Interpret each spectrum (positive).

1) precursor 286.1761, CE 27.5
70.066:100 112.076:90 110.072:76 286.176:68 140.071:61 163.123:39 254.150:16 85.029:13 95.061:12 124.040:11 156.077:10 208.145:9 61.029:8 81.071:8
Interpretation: Fragments: 254.150 C12H20N3O3+, 163.123 C10H15N2+, 140.071 C7H10NO2+, 112.076 C6H10NO+, 110.072 C5H8N3+, 70.066 C4H8N+. Ion C13H24N3O4+, likely [M+H]+ of C13H23N3O4; structure open.

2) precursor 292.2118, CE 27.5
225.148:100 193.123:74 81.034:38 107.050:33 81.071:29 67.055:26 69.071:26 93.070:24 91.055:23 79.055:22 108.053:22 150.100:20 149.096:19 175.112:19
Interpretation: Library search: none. Ranked ion formulas (unconfirmed): C14H30NO5+ (score 0.70, explains 72%). Low-mass fragments fit 93.070 C7H9+, 81.071 C6H9+, 81.034 C5H5O+.

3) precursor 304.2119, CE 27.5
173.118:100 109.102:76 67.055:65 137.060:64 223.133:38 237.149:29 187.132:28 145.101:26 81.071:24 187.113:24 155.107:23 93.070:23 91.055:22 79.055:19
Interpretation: Main product ions: 173.118 C9H17O3+, 109.102 C8H13+. Ion C15H30NO5+, likely [M+NH4]+ of C15H26O5; structure open.

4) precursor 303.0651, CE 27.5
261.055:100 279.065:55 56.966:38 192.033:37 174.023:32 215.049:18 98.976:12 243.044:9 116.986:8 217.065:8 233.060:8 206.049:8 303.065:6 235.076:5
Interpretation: Reads as calcium adduct ion (CaC13H15N2O4+).

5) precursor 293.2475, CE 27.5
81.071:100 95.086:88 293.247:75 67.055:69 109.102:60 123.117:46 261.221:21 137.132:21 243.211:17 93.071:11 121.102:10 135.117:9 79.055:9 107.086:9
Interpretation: Assigned ions: 95.086 C7H11+, 81.071 C6H9+, 67.055 C5H7+. A weak lead: FA 18:3 methyl ester, C19H32O2, [M+H]+.

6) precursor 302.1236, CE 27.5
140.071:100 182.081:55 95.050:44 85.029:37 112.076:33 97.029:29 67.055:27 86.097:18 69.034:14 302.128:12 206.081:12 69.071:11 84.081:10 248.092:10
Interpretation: Ion C13H20NO7+, likely [M+H]+ of C13H19NO7; structure open.
Ranked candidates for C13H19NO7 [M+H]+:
CCC1=C(C)C(=O)N(C2OC(CO)C(O)C(O)C2O)C1=O: 0.39
none of these: 0.61

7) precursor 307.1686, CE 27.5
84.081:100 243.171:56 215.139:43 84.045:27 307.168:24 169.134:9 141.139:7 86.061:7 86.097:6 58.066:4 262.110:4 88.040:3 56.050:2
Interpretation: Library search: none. Ranked ion formulas (unconfirmed): C13H27N2O4S+ (score 0.82, explains 85%). Top candidate: [M+H]+ of C13H26N2O4S. Assuming C13H27N2O4S+: fragment formulas: 243.171 C12H23N2O3+, 215.139 C10H19N2O3+, 84.081 C5H10N+, 84.045 C4H6NO+.

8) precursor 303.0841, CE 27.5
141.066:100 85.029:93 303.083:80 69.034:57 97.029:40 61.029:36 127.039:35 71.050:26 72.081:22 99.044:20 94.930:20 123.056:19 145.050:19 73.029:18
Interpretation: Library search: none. No confident formula. Low-mass fragments fit 141.066 C6H9N2O2+, 97.029 C5H5O2+, 85.029 C4H5O2+.

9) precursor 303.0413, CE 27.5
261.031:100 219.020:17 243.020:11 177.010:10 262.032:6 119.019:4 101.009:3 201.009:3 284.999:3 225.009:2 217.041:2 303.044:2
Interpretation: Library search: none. Ranked ion formulas (unconfirmed): C12H12N2NaO4S+ (score 0.23, explains 69%). Mass differences fit C2H2O to 261.031, C2H4O2 to 243.020.

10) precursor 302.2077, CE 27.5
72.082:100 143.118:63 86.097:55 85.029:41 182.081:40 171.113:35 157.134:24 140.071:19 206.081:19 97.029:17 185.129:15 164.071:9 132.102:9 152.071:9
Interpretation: Assigned ions: 143.118 C7H15N2O+, 86.097 C5H12N+, 85.029 C4H5O2+, 72.082 C4H10N+. Tentative composition C14H28N3O4+.
Ranked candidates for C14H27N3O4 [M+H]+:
Val-Ala-Ile, CCC(C)C(NC(=O)C(C)NC(=O)C(N)C(C)C)C(=O)O: 0.15
Ala-Val-Leu, CC(C)CC(NC(=O)C(NC(=O)C(C)N)C(C)C)C(=O)O: 0.07
Ala-Val-Ile, CCC(C)C(NC(=O)C(NC(=O)C(C)N)C(C)C)C(=O)O: 0.07
Val-Ala-Leu, CC(C)CC(NC(=O)C(C)NC(=O)C(N)C(C)C)C(=O)O: 0.05
Ile-Ala-Val, CCC(C)C(N)C(=O)NC(C)C(=O)NC(C(=O)O)C(C)C: 0.03
none of these: 0.63

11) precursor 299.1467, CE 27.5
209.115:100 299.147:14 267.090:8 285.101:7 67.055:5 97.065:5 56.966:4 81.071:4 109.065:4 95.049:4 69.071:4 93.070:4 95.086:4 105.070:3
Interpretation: Assigned ions: 209.115 C10H18NaO3+, 97.065 C6H9O+, 67.055 C5H7+. Ion C13H24NaO6+, likely [M+Na]+ of C13H24O6; structure open.

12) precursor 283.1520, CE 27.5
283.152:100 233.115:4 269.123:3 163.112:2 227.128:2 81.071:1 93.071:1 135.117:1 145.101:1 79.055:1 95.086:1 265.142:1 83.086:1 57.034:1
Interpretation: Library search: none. No confident formula. Mass differences fit H2O to 265.142. Low-mass fragments fit 135.117 C10H15+, 93.071 C7H9+, 81.071 C6H9+.

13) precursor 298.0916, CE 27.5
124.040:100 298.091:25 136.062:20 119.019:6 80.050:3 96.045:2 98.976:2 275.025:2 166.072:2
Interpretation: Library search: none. Ranked ion formulas (unconfirmed): C13H16NO7+ (score 0.66, explains 42%). Low-mass fragments fit 124.040 C6H6NO2+.

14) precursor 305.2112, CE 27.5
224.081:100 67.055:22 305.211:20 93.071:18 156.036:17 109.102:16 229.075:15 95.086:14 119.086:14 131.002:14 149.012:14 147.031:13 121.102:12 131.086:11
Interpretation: Peaks explained: 109.102 C8H13+, 93.071 C7H9+, 67.055 C5H7+. The ion is C19H29O3+.

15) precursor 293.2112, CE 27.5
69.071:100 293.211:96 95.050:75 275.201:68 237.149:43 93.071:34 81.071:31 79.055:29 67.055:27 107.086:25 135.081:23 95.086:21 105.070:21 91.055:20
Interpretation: Fragments: 275.201 C18H27O2+, 237.149 C14H21O3+, 95.050 C6H7O+, 69.071 C5H9+. Ion C18H29O3+, likely [M+H]+ of C18H28O3; structure open.

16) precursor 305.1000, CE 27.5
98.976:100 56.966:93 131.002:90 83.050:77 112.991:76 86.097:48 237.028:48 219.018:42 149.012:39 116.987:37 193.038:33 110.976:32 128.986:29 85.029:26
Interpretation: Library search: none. No confident formula. Low-mass fragments fit 86.097 C5H12N+, 85.029 C4H5O2+, 83.050 C5H7O+.

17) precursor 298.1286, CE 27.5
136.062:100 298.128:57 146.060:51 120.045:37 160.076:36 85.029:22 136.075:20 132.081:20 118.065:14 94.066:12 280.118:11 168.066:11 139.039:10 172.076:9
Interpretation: Ion C14H20NO6+, likely [M+H]+ of C14H19NO6; structure open.
Ranked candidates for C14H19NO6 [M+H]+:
Nc1ccccc1C(=O)CC1OC(CO)C(O)C(O)C1O (in silico): 0.13
N-(4-acetylphenyl)-beta-d-galactopyranosylamine, CC(=O)c1ccc(NC2OC(CO)C(O)C(O)C2O)cc1: 0.04
none of these: 0.83

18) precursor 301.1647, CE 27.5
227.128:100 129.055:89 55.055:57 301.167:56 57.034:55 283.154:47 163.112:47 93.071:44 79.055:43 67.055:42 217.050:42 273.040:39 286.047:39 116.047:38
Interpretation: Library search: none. No confident formula. Mass differences fit H2O to 283.154. Low-mass fragments fit 163.112 C11H15O+, 129.055 C6H9O3+, 93.071 C7H9+.

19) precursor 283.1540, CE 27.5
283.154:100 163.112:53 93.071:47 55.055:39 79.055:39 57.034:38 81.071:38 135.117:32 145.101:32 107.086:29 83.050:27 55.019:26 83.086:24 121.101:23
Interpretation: Ion C15H23O5+, likely [M+H]+ of C15H22O5; structure open.

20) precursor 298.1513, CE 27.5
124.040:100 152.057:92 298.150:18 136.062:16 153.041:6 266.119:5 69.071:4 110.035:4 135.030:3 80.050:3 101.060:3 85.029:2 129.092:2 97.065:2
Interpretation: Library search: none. Ranked ion formulas (unconfirmed): C12H20N5O4+ (score 0.55, explains 87%). Top candidate: [M+H]+ of C12H19N5O4. Assuming C12H20N5O4+: fragments: 153.041 C5H5N4O2+, 152.057 C5H6N5O+, 136.062 C5H6N5+, 124.040 C6H6NO2+, 69.071 C5H9+.

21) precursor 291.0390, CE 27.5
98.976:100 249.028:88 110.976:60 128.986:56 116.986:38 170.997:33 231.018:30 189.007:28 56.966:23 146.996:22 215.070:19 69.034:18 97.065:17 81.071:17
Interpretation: Reads as calcium adduct ion (CaC9H15O8+).

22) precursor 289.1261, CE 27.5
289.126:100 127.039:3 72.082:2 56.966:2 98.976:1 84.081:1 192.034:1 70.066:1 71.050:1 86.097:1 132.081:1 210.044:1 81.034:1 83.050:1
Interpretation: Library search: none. No confident formula. Low-mass fragments fit 86.097 C5H12N+, 84.081 C5H10N+, 71.050 C4H7O+.

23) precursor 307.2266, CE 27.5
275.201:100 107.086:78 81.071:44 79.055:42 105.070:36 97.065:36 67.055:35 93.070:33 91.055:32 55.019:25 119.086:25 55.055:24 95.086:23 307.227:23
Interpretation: Assigned ions: 275.201 C18H27O2+, 107.086 C8H11+. A weak lead: FA 18:4;O methyl ester, C19H30O3, [M+H]+.

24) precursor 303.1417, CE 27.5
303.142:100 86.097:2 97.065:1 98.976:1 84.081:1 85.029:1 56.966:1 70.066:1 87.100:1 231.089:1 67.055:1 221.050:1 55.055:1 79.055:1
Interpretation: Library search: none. No confident formula. Low-mass fragments fit 97.065 C6H9O+, 86.097 C5H12N+, 84.081 C5H10N+.

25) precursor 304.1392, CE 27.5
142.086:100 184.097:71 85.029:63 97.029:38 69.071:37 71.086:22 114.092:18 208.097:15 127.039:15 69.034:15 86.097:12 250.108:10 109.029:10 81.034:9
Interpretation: Fragment formulas: 184.097 C9H14NO3+, 142.086 C7H12NO2+, 97.029 C5H5O2+, 85.029 C4H5O2+. Ion C13H22NO7+, likely [M+H]+ of C13H21NO7; structure open.

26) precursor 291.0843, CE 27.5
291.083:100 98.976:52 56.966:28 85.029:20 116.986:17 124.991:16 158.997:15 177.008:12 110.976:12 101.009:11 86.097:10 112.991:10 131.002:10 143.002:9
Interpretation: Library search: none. No confident formula. Low-mass fragments fit 86.097 C5H12N+, 85.029 C4H5O2+.

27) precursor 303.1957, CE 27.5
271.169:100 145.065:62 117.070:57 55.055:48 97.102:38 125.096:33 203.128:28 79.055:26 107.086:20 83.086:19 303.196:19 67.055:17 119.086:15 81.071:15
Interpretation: Fragment formulas: 271.169 C18H23O2+, 145.065 C10H9O+. Ion C19H27O3+, likely [M+H]+ of C19H26O3; structure open.

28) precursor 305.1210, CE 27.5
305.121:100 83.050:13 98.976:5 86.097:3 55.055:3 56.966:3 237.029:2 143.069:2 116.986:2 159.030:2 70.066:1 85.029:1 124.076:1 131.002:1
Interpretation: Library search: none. No confident formula. Mass differences fit C6H10O5 to 143.069. Low-mass fragments fit 86.097 C5H12N+, 83.050 C5H7O+, 70.066 C4H8N+.

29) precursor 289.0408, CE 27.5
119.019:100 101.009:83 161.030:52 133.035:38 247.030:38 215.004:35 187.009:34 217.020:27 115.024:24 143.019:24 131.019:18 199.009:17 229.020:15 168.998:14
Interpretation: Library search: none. No confident formula. Mass differences fit C2H2O to 247.030, C2H4O2 to 229.020.

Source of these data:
Organism listed for the study: Calystegia hederacea
Mass spectrometer: Q Exactive
Title: Reference metabolome of Calystegia hederacea, several tissues, redundant spectra removed
